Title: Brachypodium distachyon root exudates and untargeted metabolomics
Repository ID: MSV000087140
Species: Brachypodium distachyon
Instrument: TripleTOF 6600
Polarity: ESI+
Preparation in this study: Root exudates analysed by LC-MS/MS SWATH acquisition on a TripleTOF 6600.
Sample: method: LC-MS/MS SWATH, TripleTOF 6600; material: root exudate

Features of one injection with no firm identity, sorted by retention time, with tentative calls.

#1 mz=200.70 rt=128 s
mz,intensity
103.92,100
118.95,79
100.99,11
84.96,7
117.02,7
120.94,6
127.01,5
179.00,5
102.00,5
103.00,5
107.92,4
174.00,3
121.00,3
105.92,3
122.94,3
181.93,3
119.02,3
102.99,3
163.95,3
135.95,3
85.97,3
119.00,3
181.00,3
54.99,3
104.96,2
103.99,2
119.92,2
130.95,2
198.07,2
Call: Likely inorganic or metal-containing ion.

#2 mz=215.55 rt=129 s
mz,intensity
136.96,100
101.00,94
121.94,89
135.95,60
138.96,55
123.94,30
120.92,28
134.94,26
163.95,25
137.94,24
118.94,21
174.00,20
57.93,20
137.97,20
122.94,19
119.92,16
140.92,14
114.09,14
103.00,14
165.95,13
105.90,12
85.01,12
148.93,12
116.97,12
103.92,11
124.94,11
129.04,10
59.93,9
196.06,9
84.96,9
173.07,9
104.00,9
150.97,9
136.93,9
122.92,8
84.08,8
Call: Likely inorganic or metal-containing ion.

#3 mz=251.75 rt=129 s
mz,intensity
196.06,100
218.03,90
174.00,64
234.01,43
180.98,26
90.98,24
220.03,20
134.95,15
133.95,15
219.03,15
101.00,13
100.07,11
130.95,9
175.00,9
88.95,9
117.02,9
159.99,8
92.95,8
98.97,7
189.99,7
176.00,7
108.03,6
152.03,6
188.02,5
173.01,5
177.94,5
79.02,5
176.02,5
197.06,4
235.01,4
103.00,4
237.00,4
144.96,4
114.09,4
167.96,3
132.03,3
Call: Likely inorganic or metal-containing ion. This scan alone may not settle the call.

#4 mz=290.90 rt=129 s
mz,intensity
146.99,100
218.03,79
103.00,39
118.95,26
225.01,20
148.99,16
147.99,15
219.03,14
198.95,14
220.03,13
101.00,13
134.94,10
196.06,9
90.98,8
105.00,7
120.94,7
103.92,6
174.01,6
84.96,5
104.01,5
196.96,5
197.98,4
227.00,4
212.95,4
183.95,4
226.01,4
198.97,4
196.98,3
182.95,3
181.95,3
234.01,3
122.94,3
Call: Likely inorganic or metal-containing ion. This scan alone may not settle the call.

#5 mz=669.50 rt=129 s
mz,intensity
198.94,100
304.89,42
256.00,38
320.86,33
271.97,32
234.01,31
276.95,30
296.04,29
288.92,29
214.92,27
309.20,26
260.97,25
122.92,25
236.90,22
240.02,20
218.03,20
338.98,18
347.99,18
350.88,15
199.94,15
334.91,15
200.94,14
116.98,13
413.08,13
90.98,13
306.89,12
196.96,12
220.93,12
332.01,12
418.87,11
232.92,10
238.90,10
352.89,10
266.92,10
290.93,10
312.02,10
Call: Likely inorganic or metal-containing ion.

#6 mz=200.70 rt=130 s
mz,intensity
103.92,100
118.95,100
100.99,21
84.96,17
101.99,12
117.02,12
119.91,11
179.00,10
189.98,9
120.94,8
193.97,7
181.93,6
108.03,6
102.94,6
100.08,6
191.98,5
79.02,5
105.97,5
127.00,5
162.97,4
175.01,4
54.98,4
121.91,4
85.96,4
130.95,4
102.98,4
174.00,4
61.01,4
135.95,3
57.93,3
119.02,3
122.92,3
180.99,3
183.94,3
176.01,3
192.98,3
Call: Likely inorganic or metal-containing ion. This scan alone may not settle the call.

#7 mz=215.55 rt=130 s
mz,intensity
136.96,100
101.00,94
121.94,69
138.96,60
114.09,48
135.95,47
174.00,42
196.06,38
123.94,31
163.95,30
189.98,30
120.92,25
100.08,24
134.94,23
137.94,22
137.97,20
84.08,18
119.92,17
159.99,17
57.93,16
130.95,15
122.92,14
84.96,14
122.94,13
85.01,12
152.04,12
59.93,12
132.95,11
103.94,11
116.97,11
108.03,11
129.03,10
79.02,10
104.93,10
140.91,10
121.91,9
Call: Likely inorganic or metal-containing ion.

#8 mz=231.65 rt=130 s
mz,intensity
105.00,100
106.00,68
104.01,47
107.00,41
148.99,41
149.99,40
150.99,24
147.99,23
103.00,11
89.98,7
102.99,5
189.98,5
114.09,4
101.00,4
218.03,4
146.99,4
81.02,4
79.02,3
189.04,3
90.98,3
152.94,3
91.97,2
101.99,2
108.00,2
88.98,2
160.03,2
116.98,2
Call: Likely inorganic or metal-containing ion. This scan alone may not settle the call.

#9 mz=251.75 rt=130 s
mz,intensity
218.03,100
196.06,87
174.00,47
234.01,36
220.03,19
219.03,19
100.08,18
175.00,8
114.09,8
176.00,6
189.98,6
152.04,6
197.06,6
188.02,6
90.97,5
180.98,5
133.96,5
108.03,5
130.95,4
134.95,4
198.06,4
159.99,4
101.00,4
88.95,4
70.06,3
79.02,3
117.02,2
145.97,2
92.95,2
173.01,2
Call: Likely inorganic or metal-containing ion. This scan alone may not settle the call.

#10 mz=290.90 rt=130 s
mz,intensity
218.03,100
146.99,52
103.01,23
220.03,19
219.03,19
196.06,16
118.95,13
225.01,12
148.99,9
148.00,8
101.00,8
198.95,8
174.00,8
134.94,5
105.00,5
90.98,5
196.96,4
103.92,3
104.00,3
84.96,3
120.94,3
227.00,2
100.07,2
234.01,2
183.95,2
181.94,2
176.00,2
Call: Likely inorganic or metal-containing ion. This scan alone may not settle the call.

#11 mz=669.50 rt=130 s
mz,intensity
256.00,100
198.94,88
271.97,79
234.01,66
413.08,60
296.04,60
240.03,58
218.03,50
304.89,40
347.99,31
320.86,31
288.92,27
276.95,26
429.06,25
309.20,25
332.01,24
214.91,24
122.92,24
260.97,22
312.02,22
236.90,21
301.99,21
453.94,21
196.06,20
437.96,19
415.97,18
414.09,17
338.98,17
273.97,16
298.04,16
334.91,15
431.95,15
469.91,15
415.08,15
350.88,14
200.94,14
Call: Likely inorganic or metal-containing ion. This scan alone may not settle the call.

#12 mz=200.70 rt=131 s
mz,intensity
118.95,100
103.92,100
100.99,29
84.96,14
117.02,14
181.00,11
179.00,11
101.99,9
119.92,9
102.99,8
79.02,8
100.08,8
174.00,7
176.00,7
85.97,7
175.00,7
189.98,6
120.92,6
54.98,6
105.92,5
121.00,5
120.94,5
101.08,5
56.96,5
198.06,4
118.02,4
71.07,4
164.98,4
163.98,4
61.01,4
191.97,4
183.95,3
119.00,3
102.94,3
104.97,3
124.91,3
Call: Likely inorganic or metal-containing ion. This scan alone may not settle the call.

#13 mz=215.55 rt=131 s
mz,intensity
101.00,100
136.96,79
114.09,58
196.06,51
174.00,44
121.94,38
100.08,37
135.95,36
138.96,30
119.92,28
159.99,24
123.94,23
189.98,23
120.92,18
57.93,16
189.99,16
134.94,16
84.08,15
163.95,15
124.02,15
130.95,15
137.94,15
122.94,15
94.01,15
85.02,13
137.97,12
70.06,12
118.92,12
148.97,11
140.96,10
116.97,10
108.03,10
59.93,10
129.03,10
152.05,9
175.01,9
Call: Likely inorganic or metal-containing ion.

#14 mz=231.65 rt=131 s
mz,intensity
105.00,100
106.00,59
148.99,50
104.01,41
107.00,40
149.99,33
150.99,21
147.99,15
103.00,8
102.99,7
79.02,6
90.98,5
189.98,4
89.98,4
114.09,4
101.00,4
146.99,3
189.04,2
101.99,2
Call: Likely inorganic or metal-containing ion. This scan alone may not settle the call.

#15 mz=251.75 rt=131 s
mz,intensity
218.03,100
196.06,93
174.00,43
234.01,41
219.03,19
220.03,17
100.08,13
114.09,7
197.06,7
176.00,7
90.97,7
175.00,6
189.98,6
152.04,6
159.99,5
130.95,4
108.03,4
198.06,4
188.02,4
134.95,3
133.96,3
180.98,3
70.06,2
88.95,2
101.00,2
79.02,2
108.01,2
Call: Likely inorganic or metal-containing ion. This scan alone may not settle the call.

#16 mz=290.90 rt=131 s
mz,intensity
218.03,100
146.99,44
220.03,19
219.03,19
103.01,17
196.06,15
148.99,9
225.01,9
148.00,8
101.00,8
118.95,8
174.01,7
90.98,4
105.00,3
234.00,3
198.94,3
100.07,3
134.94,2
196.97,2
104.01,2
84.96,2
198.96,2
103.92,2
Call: Likely inorganic or metal-containing ion. This scan alone may not settle the call.
